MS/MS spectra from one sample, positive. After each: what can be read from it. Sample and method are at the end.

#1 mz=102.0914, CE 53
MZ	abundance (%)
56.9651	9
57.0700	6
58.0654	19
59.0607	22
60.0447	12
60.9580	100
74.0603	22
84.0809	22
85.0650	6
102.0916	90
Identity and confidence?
Ion formula C5H12NO+; adduct and structure open. The spectrum may be mixed. Retention time: 1535 s.

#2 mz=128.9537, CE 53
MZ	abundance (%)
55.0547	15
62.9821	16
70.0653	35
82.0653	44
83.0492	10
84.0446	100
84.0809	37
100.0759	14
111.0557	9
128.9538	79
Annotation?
Unknown. Retention time: 1535 s.

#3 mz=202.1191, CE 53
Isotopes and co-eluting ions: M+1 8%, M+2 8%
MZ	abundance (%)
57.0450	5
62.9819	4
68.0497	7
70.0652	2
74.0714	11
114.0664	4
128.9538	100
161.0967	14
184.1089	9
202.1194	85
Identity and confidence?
Ion formula probably C8H16N3O3+. Much of the strong signal is not assigned to this ion. Retention time: 1535 s.

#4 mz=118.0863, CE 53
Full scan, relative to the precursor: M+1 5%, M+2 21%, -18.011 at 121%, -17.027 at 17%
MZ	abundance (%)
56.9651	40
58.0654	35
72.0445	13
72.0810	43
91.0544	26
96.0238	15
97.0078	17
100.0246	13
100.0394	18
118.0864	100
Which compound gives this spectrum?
Ion formula C5H12NO2+; adduct and structure open. Retention time: 1541 s.

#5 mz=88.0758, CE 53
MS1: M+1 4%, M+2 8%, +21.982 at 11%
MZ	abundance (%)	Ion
56.9650	2
60.0446	6	C2H6NO+ (loss of C2H4)
70.0653	21	C4H8N+ (loss of H2O)
71.0494	2
72.0446	100	C3H6NO+ (loss of CH4)
72.0809	5
88.0759	47	C4H10NO+ (precursor)
What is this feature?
Ion formula probably C4H10NO+. The call may need more than this one scan. Retention time: 1541 s.
Structure candidates for C4H9NO [M+H]+, most likely first: Dimethylacetamide, CC(=O)N(C)C: 7%; Isobutyramide, CC(C)C(N)=O: 7%; 1-amino-2-methylcyclopropan-1-ol, CC1CC1(N)O: 4%; 2-amino-2-methylcyclopropan-1-ol, CC1(N)CC1O: 3%; other: 79%

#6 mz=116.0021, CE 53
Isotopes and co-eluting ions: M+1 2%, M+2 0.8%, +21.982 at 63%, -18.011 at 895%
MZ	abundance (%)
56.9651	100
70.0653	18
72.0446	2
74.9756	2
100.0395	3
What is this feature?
Likely calcium adduct ion: CaC2H6NO2+. Retention time: 1543 s.

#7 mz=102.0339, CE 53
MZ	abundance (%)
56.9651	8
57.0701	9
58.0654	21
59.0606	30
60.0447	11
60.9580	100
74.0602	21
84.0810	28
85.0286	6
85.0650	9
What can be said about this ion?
Not annotated. The spectrum may be mixed. Retention time: 1544 s.

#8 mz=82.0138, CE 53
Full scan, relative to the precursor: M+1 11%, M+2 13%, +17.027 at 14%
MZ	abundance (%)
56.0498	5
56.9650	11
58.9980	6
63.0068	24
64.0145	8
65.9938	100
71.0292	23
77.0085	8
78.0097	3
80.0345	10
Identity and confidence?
Likely magnesium adduct ion: MgC2H4NO+. Retention time: 1544 s.

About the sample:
Source given for the study: Mus musculus
Mass spectrometer: Thermo Q Exactive Orbitrap
Study design: Germ-free NOD mice were colonized with stool microbiota from human trial participants who did or did not respond to short-chain fatty acid biotherapy. Stool metabolomes of the pups were compared between mice receiving responder and non-responder microbiota.
This injection: chromatography: HILIC; Merck SeQuant ZIC-pHILIC (150 x 2.1mm,5um); material: Feces
Title: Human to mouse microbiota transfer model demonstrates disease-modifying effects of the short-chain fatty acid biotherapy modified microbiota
